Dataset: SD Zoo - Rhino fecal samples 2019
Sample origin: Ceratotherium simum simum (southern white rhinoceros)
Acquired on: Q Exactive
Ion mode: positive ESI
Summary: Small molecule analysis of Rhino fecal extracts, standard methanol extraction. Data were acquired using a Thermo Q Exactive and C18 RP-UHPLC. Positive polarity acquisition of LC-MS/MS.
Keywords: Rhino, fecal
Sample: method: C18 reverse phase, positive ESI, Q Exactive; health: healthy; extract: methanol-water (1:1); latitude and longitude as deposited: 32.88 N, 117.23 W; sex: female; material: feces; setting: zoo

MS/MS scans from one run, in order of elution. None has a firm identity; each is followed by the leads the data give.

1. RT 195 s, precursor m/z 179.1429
msms = {175.0278: 100, 56.9653: 54, 179.1431: (44, "precursor"), 95.0856: (29, "C7H11+ (C5H8O lost)"), 161.1323: (18, "C12H17+ (H2O lost)"), 133.1011: (16, "C10H13+ (C2H6O lost)"), 137.0958: (16, "C9H13O+ (C3H6 lost)"), 119.0855: (16, "C9H11+ (C3H8O lost)"), 81.0700: (15, "C6H9+ (C6H10O lost)"), 105.0700: (15, "C8H9+ (C4H10O lost)"), 135.1167: (14, "C10H15+ (C2H4O lost)"), 107.0854: (14, "C8H11+ (C4H8O lost)"), 69.0702: (14, "C5H9+"), 157.0174: 12, 121.1011: (11, "C9H13+ (C3H6O lost)"), 109.1013: (10, "C8H13+ (C4H6O lost)"), 109.0648: (10, "C7H9O+ (C5H10 lost)"), 93.0700: (9, "C7H9+ (C5H10O lost)"), 123.0804: (9, "C8H11O+ (C4H8 lost)"), 161.0961: 9, 91.0542: (8, "C7H7+ (C5H12O lost)"), 119.0491: 7, 137.1326: (7, "C10H17+ (C2H2O lost)"), 69.0336: (6, "C4H5O+"), 55.0547: (6, "C4H7+"), 151.1480: (5, "C11H19+ (CO lost)"), 137.0601: 5, 83.0856: (4, "C6H11+ (C6H8O lost)")}
ID: Ion formula C12H19O+; adduct and structure open. Confidence 1.00.

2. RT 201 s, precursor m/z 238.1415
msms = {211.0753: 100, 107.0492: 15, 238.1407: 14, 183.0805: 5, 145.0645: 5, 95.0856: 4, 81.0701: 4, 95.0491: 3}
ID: Ion formula C11H21NNaO3+; adduct and structure open. Another ion of the same compound would help confirm this. Some main peaks are unassigned, so the spectrum may be mixed.

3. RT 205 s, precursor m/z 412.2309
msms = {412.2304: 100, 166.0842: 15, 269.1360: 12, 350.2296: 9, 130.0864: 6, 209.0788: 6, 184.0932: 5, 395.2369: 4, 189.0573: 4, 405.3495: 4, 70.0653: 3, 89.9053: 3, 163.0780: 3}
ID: Small ions: 130.0864 C6H12NO2+, 70.0653 C4H8N+. Commonly read as 70.0653 (proline immonium), though other structures fit. Tentative formulas, best first: C19H35NNaO7+ (66% of fragment height).

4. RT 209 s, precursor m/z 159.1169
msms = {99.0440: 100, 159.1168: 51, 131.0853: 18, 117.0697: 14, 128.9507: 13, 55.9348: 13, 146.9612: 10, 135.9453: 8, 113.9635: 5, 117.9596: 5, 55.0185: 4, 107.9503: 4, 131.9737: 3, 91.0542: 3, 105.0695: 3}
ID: Ion formula C12H15+; adduct and structure open. This scan alone may not settle the call. Some main peaks are unassigned, so the spectrum may be mixed.

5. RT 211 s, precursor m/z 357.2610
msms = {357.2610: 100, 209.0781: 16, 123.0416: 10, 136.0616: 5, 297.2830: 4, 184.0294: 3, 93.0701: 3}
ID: Small ions: 136.0616 C5H6N5+, 93.0701 C7H9+. Commonly read as 136.0616 (protonated adenine), though other structures fit.

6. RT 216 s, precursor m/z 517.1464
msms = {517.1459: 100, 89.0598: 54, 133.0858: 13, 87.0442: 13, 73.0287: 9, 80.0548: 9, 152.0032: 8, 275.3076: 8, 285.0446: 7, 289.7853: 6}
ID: Small ions: 133.0858 C6H13O3+, 89.0598 C4H9O2+, 87.0442 C4H7O2+, 73.0287 C3H5O2+. Commonly read as 133.0858 (polyethylene glycol unit), 89.0598 (polyethylene glycol unit), though other structures fit.

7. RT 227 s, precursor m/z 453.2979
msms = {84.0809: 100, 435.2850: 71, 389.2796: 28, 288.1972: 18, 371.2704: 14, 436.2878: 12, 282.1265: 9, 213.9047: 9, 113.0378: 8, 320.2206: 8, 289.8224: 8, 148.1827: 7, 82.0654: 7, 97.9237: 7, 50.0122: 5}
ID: Small ions: 84.0809 C5H10N+, 82.0654 C5H8N+. Commonly read as 84.0809 (lysine or pipecolate immonium), though other structures fit.

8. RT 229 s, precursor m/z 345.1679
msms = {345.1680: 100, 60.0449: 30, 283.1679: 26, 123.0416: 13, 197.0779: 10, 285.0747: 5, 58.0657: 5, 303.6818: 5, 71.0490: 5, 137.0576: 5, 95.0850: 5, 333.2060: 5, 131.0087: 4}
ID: Small ions: 95.0850 C7H11+, 71.0490 C4H7O+, 60.0449 C2H6NO+, 58.0657 C3H8N+.

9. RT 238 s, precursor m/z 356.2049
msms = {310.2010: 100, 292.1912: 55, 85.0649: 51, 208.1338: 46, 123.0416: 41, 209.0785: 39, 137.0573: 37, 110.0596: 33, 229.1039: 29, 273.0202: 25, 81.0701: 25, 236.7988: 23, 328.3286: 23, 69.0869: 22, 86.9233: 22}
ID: Small ions: 110.0596 C6H8NO+, 85.0649 C5H9O+, 81.0701 C6H9+.

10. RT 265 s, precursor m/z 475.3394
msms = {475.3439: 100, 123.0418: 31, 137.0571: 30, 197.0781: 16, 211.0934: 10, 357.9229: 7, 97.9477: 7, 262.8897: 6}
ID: Tentative formulas, best first: C27H48NaO5+ (70% of fragment height).

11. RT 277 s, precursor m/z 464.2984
msms = {464.2973: (100, "precursor"), 252.1571: (32, "C12H23NNaO3+"), 350.2294: (22, "C18H33NNaO4+"), 423.9080: 9, 92.1210: 8, 89.0597: 7}
ID: Tentative composition C24H43NNaO6+. Confidence 0.58.

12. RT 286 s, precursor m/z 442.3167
msms = {328.2484: (100, "C18H34NO4+"), 116.1070: (68, "C6H14NO+"), 86.0600: (36, "C4H8NO+"), 310.2377: (18, "C18H32NO3+"), 329.2527: 14, 123.0416: 13, 98.0963: (11, "C6H12N+"), 214.1796: (6, "C12H24NO2+"), 93.0699: (6, "C7H9+"), 95.0853: (6, "C7H11+"), 442.3156: (5, "precursor"), 195.0988: 5, 405.8633: 5, 149.1315: 5, 409.7270: 5, 55.0550: (4, "C4H7+"), 255.1174: 4, 97.0544: 4, 163.9011: 4, 74.0788: 4, 75.0468: 4, 74.0106: 4}
ID: Tentative composition C24H44NO6+. This scan alone may not settle the call. Confidence 0.74.

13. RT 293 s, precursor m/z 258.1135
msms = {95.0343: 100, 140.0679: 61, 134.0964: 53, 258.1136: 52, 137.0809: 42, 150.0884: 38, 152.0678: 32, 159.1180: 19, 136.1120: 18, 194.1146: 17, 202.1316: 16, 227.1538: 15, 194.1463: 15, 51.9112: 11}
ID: Small ions: 137.0809 C5H13O4+, 136.1120 C9H14N+, 134.0964 C9H12N+. Tentative formulas, best first: C10H21NNaO3S+ (64% of fragment height).

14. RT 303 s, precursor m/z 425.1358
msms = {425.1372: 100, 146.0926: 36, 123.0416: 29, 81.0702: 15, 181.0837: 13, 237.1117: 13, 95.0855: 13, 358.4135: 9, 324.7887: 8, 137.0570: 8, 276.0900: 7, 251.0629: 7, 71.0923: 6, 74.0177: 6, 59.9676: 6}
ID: Small ions: 146.0926 C5H12N3O2+, 95.0855 C7H11+, 81.0702 C6H9+.

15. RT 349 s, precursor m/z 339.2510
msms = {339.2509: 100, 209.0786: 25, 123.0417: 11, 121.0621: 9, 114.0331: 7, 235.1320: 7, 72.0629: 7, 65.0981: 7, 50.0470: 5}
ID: Tentative composition C18H36NaO4+. This scan alone may not settle the call.

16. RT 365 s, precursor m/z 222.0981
msms = {116.0529: (100, "C5H10NS+"), 172.1155: (92, "C9H18NS+ (H2OS lost)"), 57.0704: (64, "C4H9+"), 59.9907: (24, "CH2NS+"), 222.0979: (17, "precursor"), 55.0548: (9, "C4H7+"), 204.0879: (9, "C9H18NS2+ (H2O lost)"), 89.0421: (8, "C4H9S+"), 173.1190: 4, 128.1436: 3}
ID: Tentatively hydroxy N,N-dibutylcarbamodithioate, CCCCN(CCCC)C(=S)SO (C9H19NOS2, [M+H]+). Confidence 0.60.
Ranked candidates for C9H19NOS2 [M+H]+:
  hydroxy N,N-dibutylcarbamodithioate, CCCCN(CCCC)C(=S)SO, p=60%
  not listed, p=40%

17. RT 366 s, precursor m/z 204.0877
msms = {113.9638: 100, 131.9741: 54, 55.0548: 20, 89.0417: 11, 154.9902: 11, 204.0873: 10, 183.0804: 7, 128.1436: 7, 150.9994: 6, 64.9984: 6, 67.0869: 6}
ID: Tentative composition C9H18NS2+. Another ion of the same compound would help confirm this. Some main peaks are unassigned, so the spectrum may be mixed.

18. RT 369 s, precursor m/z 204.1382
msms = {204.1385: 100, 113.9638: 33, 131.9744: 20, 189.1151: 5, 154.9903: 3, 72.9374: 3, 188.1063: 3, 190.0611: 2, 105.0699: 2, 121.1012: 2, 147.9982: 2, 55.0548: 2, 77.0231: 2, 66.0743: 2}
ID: Small ions: 121.1012 C9H13+, 105.0699 C8H9+.

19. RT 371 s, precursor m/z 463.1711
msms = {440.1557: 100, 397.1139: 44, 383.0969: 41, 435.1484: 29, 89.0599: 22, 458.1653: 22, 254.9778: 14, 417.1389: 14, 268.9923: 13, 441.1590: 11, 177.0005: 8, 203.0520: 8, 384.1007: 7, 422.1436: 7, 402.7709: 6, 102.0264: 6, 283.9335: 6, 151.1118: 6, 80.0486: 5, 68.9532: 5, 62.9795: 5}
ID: Small ions: 151.1118 C10H15O+, 89.0599 C4H9O2+. Commonly read as 89.0599 (polyethylene glycol unit), though other structures fit.
